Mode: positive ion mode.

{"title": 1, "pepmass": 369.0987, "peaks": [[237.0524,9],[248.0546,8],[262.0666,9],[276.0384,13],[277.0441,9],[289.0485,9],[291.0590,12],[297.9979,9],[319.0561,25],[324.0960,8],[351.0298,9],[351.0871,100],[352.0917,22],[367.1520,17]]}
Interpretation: Ion formula probably C20H17O7+. Observed at 200 s.
Peak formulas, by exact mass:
351.0871 C20H15O6+

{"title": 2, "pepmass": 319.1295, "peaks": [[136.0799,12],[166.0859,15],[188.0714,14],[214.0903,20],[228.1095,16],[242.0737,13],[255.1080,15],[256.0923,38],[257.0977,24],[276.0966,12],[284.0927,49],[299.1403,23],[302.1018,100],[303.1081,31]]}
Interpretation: Ion formula probably C16H19N2O5+. A better scan would help confirm this. Observed at 197 s.
Peak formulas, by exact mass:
166.0859 C9H12NO2+
188.0714 C11H10NO2+
284.0927 C16H14NO4+
302.1018 C16H16NO5+

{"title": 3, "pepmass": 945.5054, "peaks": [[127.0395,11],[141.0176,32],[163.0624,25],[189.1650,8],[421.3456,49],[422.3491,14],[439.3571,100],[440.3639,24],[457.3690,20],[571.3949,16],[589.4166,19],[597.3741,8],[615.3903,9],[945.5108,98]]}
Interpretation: [M+H]+ of C47H76O19; a weak lead is CC1(C)CC2C3=CCC4C5(C)CCC(OC6OC(C(=O)O)C(O)C(O)C6OC6OC(CO)C(O)C(O)C6O)C(C)(CO)C5CCC4(C)C3(C)CCC2(C)C(O)C1OC1OCC(O)C(O)C1O or something close to it. Observed at 215 s.
Peak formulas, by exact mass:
127.0395 C6H7O3+
141.0176 C6H5O4+
189.1650 C14H21+
421.3456 C30H45O+
439.3571 C30H47O2+
457.3690 C30H49O3+
597.3741 C36H53O7+
615.3903 C36H55O8+
945.5108 C47H77O19+ (precursor)
Structure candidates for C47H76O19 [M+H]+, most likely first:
Kudzusaponin SA2, CC1(C)CC2C3=CCC4C5(C)CCC(OC6OC(C(=O)O)C(O)C(O)C6OC6OC(CO)C(O)C(O)C6O)C(C)(CO)C5CCC4(C)C3(C)CCC2(C)C(OC2OCC(O)C(O)C2O)C1O, p=0.20
CC1(C)CC2C3=CCC4C5(C)CCC(OC6OC(C(=O)O)C(O)C(O)C6OC6OC(CO)C(O)C(O)C6O)C(C)(CO)C5CCC4(C)C3(C)CCC2(C)C(O)C1OC1OCC(O)C(O)C1O, p=0.03
other, p=0.77

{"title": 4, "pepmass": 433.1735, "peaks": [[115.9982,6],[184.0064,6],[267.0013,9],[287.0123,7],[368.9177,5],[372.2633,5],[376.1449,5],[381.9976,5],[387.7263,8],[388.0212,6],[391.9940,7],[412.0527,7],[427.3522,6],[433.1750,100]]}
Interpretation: Ion formula C23H26N2NaO5+; adduct and structure open. This ion alone may not settle the call. Observed at 206 s.

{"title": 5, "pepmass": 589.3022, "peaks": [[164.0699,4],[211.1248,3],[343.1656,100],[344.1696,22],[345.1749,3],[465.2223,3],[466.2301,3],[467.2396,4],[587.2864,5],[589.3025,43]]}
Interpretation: [M+H]+ of C33H40N4O6; best candidate, uncertain: C=CC1=C(C)C(CC2=NC(=Cc3[nH]c(CC4NC(=O)C(C)=C4CC)c(C)c3CCC(=O)O)C(CCC(=O)O)=C2C)NC1=O. Class: Tetrapyrroles and derivatives. Observed at 219 s.
Peak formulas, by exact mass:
164.0699 C9H10NO2+
343.1656 C19H23N2O4+
467.2396 C28H35O6+
589.3025 C33H41N4O6+ (precursor)
Structure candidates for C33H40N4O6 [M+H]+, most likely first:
C=CC1=C(C)C(CC2=NC(=Cc3[nH]c(CC4NC(=O)C(C)=C4CC)c(C)c3CCC(=O)O)C(CCC(=O)O)=C2C)NC1=O, p=0.59
other, p=0.41

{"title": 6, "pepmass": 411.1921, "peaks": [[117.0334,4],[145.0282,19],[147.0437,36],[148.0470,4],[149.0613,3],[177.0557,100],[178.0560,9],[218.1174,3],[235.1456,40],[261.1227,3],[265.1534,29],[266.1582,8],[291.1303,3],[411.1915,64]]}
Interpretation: Likely COc1cc(C=CC(=O)NCCCCNC(=O)C=Cc2ccc(O)cc2)ccc1O (C23H26N2O5, [M+H]+). Class: Cinnamic acids and derivatives. Observed at 205 s.
Peak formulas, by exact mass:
145.0282 C9H5O2+
147.0437 C9H7O2+ coumaroyl acylium
177.0557 C10H9O3+ feruloyl acylium
235.1456 C13H19N2O2+
265.1534 C14H21N2O3+
411.1915 C23H27N2O5+ (precursor)
Structure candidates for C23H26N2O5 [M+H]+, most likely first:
COc1cc(C=CC(=O)NCCCCNC(=O)C=Cc2ccc(O)cc2)ccc1O, p=0.72
Coumaroyl feruloylputrescine, COc1cc(C=CC(=O)N(CCCCN)C(=O)C=Cc2ccc(O)cc2)ccc1O, p=0.04
other, p=0.24

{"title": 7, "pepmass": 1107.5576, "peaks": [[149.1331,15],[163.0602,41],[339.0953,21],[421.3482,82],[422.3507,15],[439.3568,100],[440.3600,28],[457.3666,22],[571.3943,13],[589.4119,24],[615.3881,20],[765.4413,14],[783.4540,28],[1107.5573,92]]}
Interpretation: [M+H]+ of C53H86O24; a weak lead is CC1(C)CC2C3=CCC4C5(C)CCC(OC6OC(C(=O)O)C(O)C(O)C6OC6OC(CO)C(O)C(O)C6OC6OC(CO)C(O)C(O)C6O)C(C)(CO)C5CCC4(C)C3(C)CCC2(C)C(OC2OCC(O)C(O)C2O)C1O or something close to it. Observed at 206 s.
Peak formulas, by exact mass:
149.1331 C11H17+
163.0602 C6H11O5+
421.3482 C30H45O+
439.3568 C30H47O2+
457.3666 C30H49O3+
615.3881 C36H55O8+
765.4413 C41H65O13+
783.4540 C41H67O14+
1107.5573 C53H87O24+ (precursor)
Structure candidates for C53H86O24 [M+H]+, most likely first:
CC1(C)CC2C3=CCC4C5(C)CCC(OC6OC(C(=O)O)C(O)C(O)C6OC6OC(CO)C(O)C(O)C6OC6OC(CO)C(O)C(O)C6O)C(C)(CO)C5CCC4(C)C3(C)CCC2(C)C(OC2OCC(O)C(O)C2O)C1O, p=0.12
Soyasaponin A2, CC1(C)CC2C3=CCC4C5(C)CCC(OC6OC(C(=O)O)C(O)C(O)C6OC6OC(CO)C(O)C(O)C6O)C(C)(CO)C5CCC4(C)C3(C)CCC2(C)C(OC2OCC(O)C(OC3OC(CO)C(O)C(O)C3O)C2O)C1O, p=0.09
CC1(C)CC2C3=CCC4C5(C)CCC(OC6OC(C(=O)O)C(O)C(O)C6OC6OC(CO)C(O)C(O)C6O)C(C)(CO)C5CCC4(C)C3(C)CCC2(C)C(OC2OCC(O)C(O)C2OC2OC(CO)C(O)C(O)C2O)C1O, p=0.05
other, p=0.74

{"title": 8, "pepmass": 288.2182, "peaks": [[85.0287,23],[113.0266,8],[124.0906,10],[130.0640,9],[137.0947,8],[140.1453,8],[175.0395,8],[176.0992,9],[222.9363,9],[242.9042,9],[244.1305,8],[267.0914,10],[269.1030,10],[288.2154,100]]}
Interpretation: Ion formula probably C15H30NO4+. Observed at 215 s.

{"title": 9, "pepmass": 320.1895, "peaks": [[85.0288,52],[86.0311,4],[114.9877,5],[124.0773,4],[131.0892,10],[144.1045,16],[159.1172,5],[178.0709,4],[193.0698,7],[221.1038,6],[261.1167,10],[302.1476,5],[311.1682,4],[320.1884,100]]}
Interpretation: Ion formula probably C15H30NO4S+. Observed at 219 s.
Peak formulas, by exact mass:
85.0288 C4H5O2+
131.0892 C7H15S+
159.1172 C12H15+
261.1167 C12H21O4S+
320.1884 C15H30NO4S+ (precursor)

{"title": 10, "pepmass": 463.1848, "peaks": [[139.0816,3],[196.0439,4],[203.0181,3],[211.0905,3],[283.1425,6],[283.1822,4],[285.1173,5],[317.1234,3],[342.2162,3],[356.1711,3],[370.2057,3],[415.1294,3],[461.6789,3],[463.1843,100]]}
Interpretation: Ion formula probably C24H28N2NaO6+. A better scan would help confirm this. Observed at 201 s.

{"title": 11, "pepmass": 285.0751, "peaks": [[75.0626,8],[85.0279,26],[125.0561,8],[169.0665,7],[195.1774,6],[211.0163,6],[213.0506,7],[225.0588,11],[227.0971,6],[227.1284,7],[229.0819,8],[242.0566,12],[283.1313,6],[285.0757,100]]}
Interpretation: C16H13O5+; most likely C16H12O5 as [M+H]+. No structure assigned. Observed at 206 s.

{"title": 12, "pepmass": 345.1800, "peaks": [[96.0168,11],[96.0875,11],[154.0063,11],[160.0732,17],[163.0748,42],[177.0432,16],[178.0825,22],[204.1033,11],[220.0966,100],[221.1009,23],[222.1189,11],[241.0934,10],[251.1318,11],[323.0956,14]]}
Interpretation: Ion formula probably C19H25N2O4+. Observed at 215 s.
Peak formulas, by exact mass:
163.0748 C10H11O2+
204.1033 C12H14NO2+
220.0966 C12H14NO3+

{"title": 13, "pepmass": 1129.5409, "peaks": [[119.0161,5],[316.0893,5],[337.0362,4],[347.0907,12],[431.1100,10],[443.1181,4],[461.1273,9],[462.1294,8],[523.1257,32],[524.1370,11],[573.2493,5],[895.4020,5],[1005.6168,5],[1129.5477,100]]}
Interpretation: Ion formula C53H86NaO24+; adduct and structure open. This ion alone may not settle the call. Observed at 207 s.

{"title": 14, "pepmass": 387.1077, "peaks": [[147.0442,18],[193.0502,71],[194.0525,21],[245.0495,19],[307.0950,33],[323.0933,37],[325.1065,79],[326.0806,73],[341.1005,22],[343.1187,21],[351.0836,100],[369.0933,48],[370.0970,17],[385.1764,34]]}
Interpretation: Ion formula C20H19O8+; adduct and structure open. Observed at 211 s.

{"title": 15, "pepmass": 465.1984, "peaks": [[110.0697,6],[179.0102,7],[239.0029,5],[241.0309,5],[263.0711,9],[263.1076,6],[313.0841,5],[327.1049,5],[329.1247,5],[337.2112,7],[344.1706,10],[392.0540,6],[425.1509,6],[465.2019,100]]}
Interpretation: C24H30N2NaO6+; most likely C24H30N2O6 as [M+Na]+. No structure assigned. Class: Cinnamic acids and derivatives. This ion alone may not settle the call. Observed at 200 s.
Peak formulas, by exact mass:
263.0711 C17H11O3+
263.1076 C18H15O2+
329.1247 C19H18N2NaO2+
465.2019 C24H30N2NaO6+ (precursor)

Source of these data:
Source: Homo sapiens
Acquired on: impact
Preparation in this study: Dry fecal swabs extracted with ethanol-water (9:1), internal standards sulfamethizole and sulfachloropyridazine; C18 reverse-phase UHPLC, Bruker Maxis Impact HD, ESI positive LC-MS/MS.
This injection: time: day 12; extract: ethanol-water (9:1); clinical group: healthy; method: C18 reverse phase, ESI positive, Maxis Impact HD; material: feces
Study: Malawi Legume Study
MassIVE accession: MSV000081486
